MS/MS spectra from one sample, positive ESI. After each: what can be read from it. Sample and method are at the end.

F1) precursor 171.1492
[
• m/z 55.0549 (96) = C4H7+
• m/z 58.0657 (86) = C3H8N+
• m/z 69.0706 (37)
• m/z 72.0450 (799) = C3H6NO+ (loss of C6H13N)
• m/z 79.0547 (55) = C6H7+ (loss of C3H12N2O)
• m/z 81.0706 (48) = C6H9+ (loss of C3H10N2O)
• m/z 83.0494 (38)
• m/z 83.0861 (266) = C6H11+ (loss of C3H8N2O)
• m/z 83.0914 (36)
• m/z 89.0715 (1000) = C3H9N2O+ (loss of C6H10)
• m/z 97.0651 (71) = C6H9O+ (loss of C3H10N2)
• m/z 108.0811 (65) = C7H10N+ (loss of C2H9NO)
• m/z 111.0443 (114)
• m/z 111.0806 (40) = C7H11O+ (loss of C2H8N2)
• m/z 125.0598 (88)
• m/z 126.0914 (101) = C7H12NO+ (loss of C2H7N)
• m/z 128.0619 (75)
• m/z 139.1228 (75) = C8H15N2+ (loss of CH4O)
• m/z 143.0860 (118)
• m/z 153.0547 (51)
• m/z 156.0916 (82)
• m/z 171.1491 (980) = C9H19N2O+ precursor
]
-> Tentatively 3-Cyclohexyl-1,1-dimethylurea, CN(C)C(=O)NC1CCCCC1 (C9H18N2O, [M+H]+). Retention time: 2.3 min.
Candidates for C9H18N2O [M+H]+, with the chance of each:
3-Cyclohexyl-1,1-dimethylurea, CN(C)C(=O)NC1CCCCC1 (50%)
none of these (50%)

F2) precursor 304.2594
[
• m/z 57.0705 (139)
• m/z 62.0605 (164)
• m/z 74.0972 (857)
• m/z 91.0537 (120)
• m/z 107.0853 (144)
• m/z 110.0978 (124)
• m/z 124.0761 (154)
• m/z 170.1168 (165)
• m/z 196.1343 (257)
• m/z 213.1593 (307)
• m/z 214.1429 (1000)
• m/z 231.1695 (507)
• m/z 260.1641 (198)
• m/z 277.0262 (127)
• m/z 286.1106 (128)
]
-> Tentative composition C15H34N3O3+. This ion alone may not settle the call. Retention time: 2.3 min.

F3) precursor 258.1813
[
• m/z 58.0658 (1000) = C3H8N+
• m/z 71.0497 (48) = C4H7O+
• m/z 84.0446 (29)
• m/z 84.0813 (41) = C5H10N+
• m/z 88.0759 (22)
• m/z 95.0495 (59) = C6H7O+
• m/z 100.0755 (34)
• m/z 111.0440 (60) = C6H7O2+
• m/z 112.0758 (161) = C6H10NO+
• m/z 128.0705 (57) = C6H10NO2+
• m/z 128.1070 (212) = C7H14NO+
• m/z 130.0860 (42) = C6H12NO2+
• m/z 140.0708 (44) = C7H10NO2+
• m/z 152.0703 (22)
• m/z 156.1020 (297) = C8H14NO2+
• m/z 194.1180 (63) = C11H16NO2+ (loss of CH8N2O)
• m/z 212.1277 (47)
• m/z 222.1127 (78)
• m/z 223.8498 (38)
• m/z 240.1224 (165)
• m/z 241.1523 (32)
• m/z 258.1851 (202) = C12H24N3O3+ precursor
]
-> Tentative composition C12H24N3O3+. Retention time: 2.3 min.

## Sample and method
Source given for the study: environmental samples
Acquired on: Q Exactive
Preparation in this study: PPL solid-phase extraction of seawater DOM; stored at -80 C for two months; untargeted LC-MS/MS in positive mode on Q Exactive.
Method: LC-MS/MS positive mode, Q Exactive
Material: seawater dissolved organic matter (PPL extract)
Setting: CTD cast seawater
Project: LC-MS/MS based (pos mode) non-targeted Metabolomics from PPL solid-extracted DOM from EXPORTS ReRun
Tags: dom, EXPORTS, Marine Metabolomics
